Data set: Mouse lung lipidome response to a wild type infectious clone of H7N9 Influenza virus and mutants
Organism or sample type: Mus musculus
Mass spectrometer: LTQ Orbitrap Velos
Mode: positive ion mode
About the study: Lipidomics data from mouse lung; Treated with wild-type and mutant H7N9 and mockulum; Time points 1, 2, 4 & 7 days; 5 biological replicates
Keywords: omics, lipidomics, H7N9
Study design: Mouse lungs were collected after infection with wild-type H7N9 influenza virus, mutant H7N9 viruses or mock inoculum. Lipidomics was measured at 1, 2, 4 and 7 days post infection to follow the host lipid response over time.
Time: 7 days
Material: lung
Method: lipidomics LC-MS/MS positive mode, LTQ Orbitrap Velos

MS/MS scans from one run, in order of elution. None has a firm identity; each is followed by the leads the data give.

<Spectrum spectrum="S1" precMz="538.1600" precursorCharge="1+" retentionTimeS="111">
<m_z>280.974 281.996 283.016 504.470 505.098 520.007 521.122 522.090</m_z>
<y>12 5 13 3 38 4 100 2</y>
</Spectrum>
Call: Ion formula probably C29H29ClNO7+.

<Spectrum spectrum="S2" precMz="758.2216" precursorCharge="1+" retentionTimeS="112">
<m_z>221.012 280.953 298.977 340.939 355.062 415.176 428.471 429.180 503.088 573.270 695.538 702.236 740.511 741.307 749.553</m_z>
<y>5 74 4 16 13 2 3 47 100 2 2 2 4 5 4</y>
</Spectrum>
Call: Likely siloxane background ion. This scan alone may not settle the call. Estimated probability 0.93.

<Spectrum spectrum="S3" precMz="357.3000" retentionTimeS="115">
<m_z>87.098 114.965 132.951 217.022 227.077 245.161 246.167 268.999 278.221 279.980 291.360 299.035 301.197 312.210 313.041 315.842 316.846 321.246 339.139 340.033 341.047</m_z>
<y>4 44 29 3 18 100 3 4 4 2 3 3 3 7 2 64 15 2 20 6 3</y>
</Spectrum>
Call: Ion formula probably C21H41O4+. This scan alone may not settle the call. Much of the strong signal is not assigned to this ion.

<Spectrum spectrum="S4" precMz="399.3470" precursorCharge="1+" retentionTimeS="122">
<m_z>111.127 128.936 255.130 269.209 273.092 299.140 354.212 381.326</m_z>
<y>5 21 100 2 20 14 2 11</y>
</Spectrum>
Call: Ion formula C24H47O4+; adduct and structure open. This scan alone may not settle the call. Much of the strong signal is not assigned to this ion.

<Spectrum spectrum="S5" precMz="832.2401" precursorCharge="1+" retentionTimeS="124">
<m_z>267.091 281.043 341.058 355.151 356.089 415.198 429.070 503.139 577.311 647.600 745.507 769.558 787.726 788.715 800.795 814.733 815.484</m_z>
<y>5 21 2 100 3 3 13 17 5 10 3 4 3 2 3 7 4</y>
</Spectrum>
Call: Likely siloxane background ion. This scan alone may not settle the call. Estimated probability 0.93.

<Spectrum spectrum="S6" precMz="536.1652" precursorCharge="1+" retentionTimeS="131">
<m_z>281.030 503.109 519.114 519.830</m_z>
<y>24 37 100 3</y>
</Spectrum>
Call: Likely siloxane background ion. This scan alone may not settle the call. Estimated probability 0.93.

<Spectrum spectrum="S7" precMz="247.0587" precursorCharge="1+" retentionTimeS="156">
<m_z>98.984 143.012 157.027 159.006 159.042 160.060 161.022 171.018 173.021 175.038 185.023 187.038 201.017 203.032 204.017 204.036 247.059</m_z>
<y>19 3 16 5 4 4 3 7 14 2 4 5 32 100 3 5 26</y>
<assignment>"H4O4P+ loss of C6H12O4" "" "C3H10O5P+ loss of C3H6O3" "C2H8O6P+ loss of C4H8O2" "C3H12O5P+ loss of C3H4O3" "" "" "" "C3H10O6P+ loss of C3H6O2" "" "" "C4H12O6P+ loss of C2H4O2" "C4H10O7P+ loss of C2H6O" "C4H12O7P+ loss of C2H4O" "" "" "precursor"</assignment>
</Spectrum>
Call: Ion formula probably C6H16O8P+. This scan alone may not settle the call. Estimated probability 0.56.
Possible structures for C6H15O8P [M+H]+ (probability): glycero-3-phospho-(1'-glycerol), O=P(O)(OCC(O)CO)OCC(O)CO 0.38; not listed 0.62

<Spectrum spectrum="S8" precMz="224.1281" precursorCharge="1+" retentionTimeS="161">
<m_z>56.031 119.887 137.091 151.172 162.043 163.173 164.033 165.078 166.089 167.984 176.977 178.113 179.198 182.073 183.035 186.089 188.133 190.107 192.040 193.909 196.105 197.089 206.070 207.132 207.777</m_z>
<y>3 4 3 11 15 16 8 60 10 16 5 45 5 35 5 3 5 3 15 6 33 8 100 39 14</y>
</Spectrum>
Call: Ion formula probably C12H18NO3+. Much of the strong signal is not assigned to this ion.

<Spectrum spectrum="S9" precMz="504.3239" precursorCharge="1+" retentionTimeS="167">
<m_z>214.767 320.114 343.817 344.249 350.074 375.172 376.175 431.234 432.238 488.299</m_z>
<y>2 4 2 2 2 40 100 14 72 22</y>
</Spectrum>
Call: Ion formula probably C29H47NO4P+. This ion alone may not settle the call. Much of the strong signal is not assigned to this ion.

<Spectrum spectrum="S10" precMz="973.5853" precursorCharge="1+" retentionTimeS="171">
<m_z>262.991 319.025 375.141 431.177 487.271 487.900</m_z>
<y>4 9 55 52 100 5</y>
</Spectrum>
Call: Ion formula probably C58H87O8P2+. This ion alone may not settle the call.

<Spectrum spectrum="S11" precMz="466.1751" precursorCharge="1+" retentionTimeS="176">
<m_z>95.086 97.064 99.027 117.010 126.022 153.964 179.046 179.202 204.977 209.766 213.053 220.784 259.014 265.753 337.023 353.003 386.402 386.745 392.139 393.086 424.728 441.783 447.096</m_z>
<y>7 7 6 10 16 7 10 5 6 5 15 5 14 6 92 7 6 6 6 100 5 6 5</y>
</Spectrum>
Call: Fragments with one fitting formula: 95.086 C7H11+.

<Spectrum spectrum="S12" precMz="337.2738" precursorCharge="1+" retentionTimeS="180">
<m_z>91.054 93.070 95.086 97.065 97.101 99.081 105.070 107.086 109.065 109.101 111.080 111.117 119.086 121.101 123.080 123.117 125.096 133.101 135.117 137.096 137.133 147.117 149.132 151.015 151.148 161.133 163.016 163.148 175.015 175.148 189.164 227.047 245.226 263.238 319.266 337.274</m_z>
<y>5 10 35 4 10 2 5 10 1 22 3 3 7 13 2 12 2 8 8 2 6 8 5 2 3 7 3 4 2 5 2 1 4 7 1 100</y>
<assignment>"C7H7+" "C7H9+" "C7H11+" "C6H9O+" "C7H13+" "C6H11O+" "C8H9+" "C8H11+" "" "C8H13+" "C7H11O+" "C8H15+" "C9H11+" "C9H13+" "C8H11O+" "C9H15+" "C8H13O+" "C10H13+" "C10H15+" "C9H13O+" "C10H17+" "C11H15+ loss of C10H22O3" "C11H17+ loss of C10H20O3" "" "C11H19+ loss of C10H18O3" "C12H17+ loss of C9H20O3" "" "C12H19+ loss of C9H18O3" "" "C13H19+ loss of C8H18O3" "C14H21+ loss of C7H16O3" "" "C18H29+ loss of C3H8O3" "C18H31O+ loss of C3H6O2" "" "precursor"</assignment>
</Spectrum>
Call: Likely the lipid MG 18:2 (C21H38O4, [M+H-H2O]+). Estimated probability 0.72.

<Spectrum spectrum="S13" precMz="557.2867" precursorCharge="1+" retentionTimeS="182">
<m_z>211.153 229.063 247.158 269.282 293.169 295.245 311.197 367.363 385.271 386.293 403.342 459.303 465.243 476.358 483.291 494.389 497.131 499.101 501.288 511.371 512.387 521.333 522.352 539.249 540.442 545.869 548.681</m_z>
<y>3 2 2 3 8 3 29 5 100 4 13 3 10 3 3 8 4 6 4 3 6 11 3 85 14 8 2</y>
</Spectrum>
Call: Ion formula probably C28H46O9P+.

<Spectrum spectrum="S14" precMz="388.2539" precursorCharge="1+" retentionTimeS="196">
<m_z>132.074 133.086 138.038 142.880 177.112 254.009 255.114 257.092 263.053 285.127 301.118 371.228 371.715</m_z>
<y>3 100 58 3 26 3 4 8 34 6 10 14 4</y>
<assignment>"" "C6H13O3+ (piece *CCOCCOCCO)" "" "" "C8H17O4+ (piece *CCOCCOCCOCCO)" "" "" "" "" "" "" "C16H35O9+ loss of NH3" ""</assignment>
</Spectrum>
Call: Likely Octaethylene glycol, OCCOCCOCCOCCOCCOCCOCCOCCO (C16H34O9, [M+NH4]+). Class: Organooxygen compounds. Estimated probability 0.74.
Possible structures for C16H34O9 [M+NH4]+ (probability): Octaethylene glycol, OCCOCCOCCOCCOCCOCCOCCOCCO 0.74; not listed 0.26

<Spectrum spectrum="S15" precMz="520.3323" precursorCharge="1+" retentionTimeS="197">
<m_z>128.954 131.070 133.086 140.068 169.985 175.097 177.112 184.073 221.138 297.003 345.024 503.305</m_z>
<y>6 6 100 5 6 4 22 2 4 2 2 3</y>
<assignment>"" "C6H11O3+" "C6H13O3+ (piece *CCOCCOCCO)" "" "" "" "C8H17O4+ (piece *CCOCCOCCOCCO)" "" "" "" "" ""</assignment>
</Spectrum>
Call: Likely undecaethylene glycol, OCCOCCOCCOCCOCCOCCOCCOCCOCCOCCOCCO (C22H46O12, [M+NH4]+). Class: Organooxygen compounds. Estimated probability 0.85.
Possible structures for C22H46O12 [M+NH4]+ (probability): undecaethylene glycol, OCCOCCOCCOCCOCCOCCOCCOCCOCCOCCOCCO 0.85; not listed 0.15

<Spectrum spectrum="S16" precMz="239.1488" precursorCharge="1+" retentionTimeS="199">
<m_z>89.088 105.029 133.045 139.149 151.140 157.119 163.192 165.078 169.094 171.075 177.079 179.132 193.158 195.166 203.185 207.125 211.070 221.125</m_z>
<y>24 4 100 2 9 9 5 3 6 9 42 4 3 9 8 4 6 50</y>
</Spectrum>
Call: Ion formula C10H23O6+; adduct and structure open. This scan alone may not settle the call. Much of the strong signal is not assigned to this ion.
